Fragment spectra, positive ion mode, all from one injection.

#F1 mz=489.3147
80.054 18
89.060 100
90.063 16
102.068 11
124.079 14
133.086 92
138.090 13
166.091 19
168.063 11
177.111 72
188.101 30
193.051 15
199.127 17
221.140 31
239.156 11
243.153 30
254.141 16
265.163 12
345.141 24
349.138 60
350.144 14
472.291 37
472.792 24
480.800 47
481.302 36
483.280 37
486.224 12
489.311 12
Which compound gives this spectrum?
Low-mass fragments fit 133.086 C6H13O3+, 89.060 C4H9O2+. Eluted at 3.4 min.

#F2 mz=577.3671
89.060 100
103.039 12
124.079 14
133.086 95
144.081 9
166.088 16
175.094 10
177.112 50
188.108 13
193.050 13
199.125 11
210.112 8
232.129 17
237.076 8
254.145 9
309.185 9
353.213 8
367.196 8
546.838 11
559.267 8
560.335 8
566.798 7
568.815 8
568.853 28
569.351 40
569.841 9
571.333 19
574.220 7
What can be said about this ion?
Low-mass fragments fit 144.081 C10H10N+, 133.086 C6H13O3+, 103.039 C4H7O3+, 89.060 C4H9O2+. Eluted at 3.5 min.

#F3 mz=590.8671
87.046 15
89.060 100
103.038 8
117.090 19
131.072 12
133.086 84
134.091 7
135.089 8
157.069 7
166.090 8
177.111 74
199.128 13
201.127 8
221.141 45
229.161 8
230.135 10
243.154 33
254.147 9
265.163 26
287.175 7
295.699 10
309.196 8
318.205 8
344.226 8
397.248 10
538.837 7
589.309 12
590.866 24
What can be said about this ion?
Low-mass fragments fit 133.086 C6H13O3+, 103.038 C4H7O3+, 89.060 C4H9O2+. Eluted at 3.5 min.

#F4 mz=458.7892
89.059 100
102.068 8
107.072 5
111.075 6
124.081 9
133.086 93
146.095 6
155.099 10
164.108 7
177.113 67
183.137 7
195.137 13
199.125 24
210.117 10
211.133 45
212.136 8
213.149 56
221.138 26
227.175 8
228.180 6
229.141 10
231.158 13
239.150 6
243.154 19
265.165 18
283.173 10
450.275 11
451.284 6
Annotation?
Low-mass fragments fit 133.086 C6H13O3+, 89.059 C4H9O2+. Eluted at 3.3 min.

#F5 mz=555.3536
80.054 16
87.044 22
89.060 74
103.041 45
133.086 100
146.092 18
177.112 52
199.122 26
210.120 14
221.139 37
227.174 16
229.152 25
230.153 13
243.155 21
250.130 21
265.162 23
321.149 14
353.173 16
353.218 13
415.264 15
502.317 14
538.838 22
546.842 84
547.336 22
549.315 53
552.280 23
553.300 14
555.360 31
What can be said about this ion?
Tentative composition C30H51O9+. A better scan would help confirm this. Much of the strong signal is not assigned to this ion. Eluted at 3.5 min.

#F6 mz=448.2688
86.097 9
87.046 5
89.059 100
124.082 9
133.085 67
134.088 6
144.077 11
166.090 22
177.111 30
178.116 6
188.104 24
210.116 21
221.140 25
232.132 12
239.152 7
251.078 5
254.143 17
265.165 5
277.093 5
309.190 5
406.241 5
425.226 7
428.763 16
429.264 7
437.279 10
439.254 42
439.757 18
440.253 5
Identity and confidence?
Low-mass fragments fit 144.077 C5H10N3O2+, 89.059 C4H9O2+. Eluted at 3.3 min.

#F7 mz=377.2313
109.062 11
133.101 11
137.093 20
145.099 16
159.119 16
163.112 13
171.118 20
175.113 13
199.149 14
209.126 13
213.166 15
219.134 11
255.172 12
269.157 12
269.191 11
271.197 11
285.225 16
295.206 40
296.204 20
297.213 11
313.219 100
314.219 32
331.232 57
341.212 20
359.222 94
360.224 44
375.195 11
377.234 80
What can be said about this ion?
Composition C22H33O5+; not identified further. Eluted at 3.5 min.

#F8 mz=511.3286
87.044 12 C4H7O2+
89.060 75
103.039 11 C4H7O3+
107.069 7 C4H11O3+
133.086 100
134.091 8
144.080 13
166.091 14
177.112 47
188.101 9
210.119 8
221.139 30
232.131 9
243.154 9
251.127 9 C14H19O4+
254.145 13
265.163 15 C12H25O6+
298.167 7
397.241 8
494.301 38
494.795 12
495.297 7
502.817 36
503.318 27
505.298 16
505.796 8
509.247 7
511.327 9 C28H47O8+ (precursor)
Best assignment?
Tentative composition C28H47O8+. A better scan would help confirm this. Confidence 0.65. Eluted at 3.4 min.

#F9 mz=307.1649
108.045 4 C6H6NO+
117.092 7
122.060 23 C7H8NO+
138.092 18 C8H12NO+
140.109 7
146.098 4
150.056 31
151.066 5
152.073 4
164.069 11
168.065 6 C8H10NO3+
174.091 6 C11H12NO+
187.100 4
188.108 7
202.126 10
216.101 5 C13H14NO2+ (loss of C3H9NO2)
216.137 10 C14H18NO+ (loss of C2H5NO3)
230.118 14 C14H16NO2+ (loss of C2H7NO2)
244.012 4
244.132 9 C15H18NO2+ (loss of CH5NO2)
248.205 5
271.149 5
272.128 17 C16H18NO3+ (loss of H2O + NH3)
274.137 4
289.154 100 C16H21N2O3+ (loss of H2O)
290.142 23
291.140 9
307.166 53 C16H23N2O4+ (precursor)
Best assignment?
Likely formula C16H22N2O4 ([M+H]+, ion C16H23N2O4+). Confidence 0.75. Eluted at 3.3 min.

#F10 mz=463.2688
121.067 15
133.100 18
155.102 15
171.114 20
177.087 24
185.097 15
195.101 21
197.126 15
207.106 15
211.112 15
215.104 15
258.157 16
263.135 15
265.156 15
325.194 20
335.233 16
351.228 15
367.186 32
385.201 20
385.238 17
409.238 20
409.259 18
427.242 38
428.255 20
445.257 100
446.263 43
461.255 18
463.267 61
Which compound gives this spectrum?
Tentative composition C26H39O7+. Eluted at 3.6 min.

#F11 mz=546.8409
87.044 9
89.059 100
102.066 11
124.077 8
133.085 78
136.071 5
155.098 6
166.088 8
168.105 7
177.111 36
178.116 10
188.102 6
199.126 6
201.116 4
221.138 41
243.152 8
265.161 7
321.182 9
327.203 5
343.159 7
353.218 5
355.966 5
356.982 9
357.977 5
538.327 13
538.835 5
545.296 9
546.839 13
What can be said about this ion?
Low-mass fragments fit 89.059 C4H9O2+, 87.044 C4H7O2+. Eluted at 3.5 min.

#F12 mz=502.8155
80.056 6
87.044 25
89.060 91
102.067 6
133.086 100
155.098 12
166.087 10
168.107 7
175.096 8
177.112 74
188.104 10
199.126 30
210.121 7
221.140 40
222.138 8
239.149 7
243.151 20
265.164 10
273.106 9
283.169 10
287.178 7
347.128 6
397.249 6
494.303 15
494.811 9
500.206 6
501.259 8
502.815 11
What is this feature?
Low-mass fragments fit 133.086 C6H13O3+, 89.060 C4H9O2+, 87.044 C4H7O2+. Eluted at 3.4 min.

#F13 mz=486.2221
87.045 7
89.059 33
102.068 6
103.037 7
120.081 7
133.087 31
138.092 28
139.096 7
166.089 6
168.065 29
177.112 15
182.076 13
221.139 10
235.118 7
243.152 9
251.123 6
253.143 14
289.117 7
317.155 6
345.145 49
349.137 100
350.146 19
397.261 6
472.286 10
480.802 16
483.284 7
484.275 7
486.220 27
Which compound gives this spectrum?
Low-mass fragments fit 168.065 C8H10NO3+, 138.092 C8H12NO+, 120.081 C8H10N+, 89.059 C4H9O2+. Eluted at 3.4 min.

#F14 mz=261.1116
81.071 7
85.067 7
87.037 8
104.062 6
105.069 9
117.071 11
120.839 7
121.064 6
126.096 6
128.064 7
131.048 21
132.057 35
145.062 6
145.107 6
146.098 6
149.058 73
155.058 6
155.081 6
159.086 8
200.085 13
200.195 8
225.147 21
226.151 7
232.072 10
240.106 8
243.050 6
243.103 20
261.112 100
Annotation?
Composition C15H17O4+; not identified further. Eluted at 3.6 min.

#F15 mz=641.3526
136.074 5
150.090 11 C9H12NO+
166.089 4
168.102 21 C9H14NO2+
169.107 4
178.086 18 C10H12NO2+
196.097 15 C10H14NO3+
275.178 12 C21H23+
293.185 8 C16H25N2O3+
303.173 15
304.174 4
321.182 100 C17H25N2O4+
322.185 24
323.187 4
344.174 4
345.178 7
346.184 3
470.219 4
470.259 6
484.242 5 C26H34N3O6+
514.251 7
639.339 17
641.361 10 C34H49N4O8+ (precursor)
What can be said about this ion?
Tentative composition C34H49N4O8+. This ion alone may not settle the call. Confidence 0.77. Eluted at 3.5 min.

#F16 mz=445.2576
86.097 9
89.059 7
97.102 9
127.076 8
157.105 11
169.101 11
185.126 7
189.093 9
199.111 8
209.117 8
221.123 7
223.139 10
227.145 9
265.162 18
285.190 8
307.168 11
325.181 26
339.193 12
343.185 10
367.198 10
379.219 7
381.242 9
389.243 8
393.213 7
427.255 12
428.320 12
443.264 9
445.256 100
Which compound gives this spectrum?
Mass differences fit CH2O2 + H2O to 381.242. Low-mass fragments fit 169.101 C13H13+, 89.059 C4H9O2+, 86.097 C5H12N+. Eluted at 3.6 min.

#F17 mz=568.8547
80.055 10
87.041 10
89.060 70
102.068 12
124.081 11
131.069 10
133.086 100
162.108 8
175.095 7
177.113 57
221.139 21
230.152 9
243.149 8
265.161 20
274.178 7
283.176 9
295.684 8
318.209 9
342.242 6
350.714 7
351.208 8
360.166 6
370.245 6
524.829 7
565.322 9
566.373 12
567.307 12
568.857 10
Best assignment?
Low-mass fragments fit 133.086 C6H13O3+, 89.060 C4H9O2+. Eluted at 3.5 min.

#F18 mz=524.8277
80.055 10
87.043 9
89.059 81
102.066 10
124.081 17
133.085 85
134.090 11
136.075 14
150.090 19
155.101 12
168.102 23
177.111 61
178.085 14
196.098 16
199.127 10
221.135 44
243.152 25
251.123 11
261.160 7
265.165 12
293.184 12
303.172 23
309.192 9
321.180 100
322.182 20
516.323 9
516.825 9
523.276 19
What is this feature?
Low-mass fragments fit 168.102 C9H14NO2+, 102.066 C3H8N3O+, 89.059 C4H9O2+. Eluted at 3.4 min.

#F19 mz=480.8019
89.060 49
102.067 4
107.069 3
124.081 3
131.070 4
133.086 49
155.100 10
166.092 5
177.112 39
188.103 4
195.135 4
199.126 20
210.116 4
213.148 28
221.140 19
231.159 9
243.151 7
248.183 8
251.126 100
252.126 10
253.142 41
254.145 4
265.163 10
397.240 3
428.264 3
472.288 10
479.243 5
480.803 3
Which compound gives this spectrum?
Low-mass fragments fit 133.086 C6H13O3+, 89.060 C4H9O2+. Eluted at 3.4 min.

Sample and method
Source: Homo sapiens
Mass spectrometer: maXis impact HD
Run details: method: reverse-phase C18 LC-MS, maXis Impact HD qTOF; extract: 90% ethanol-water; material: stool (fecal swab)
Study: American Gut Phase 1 - Metabolomics
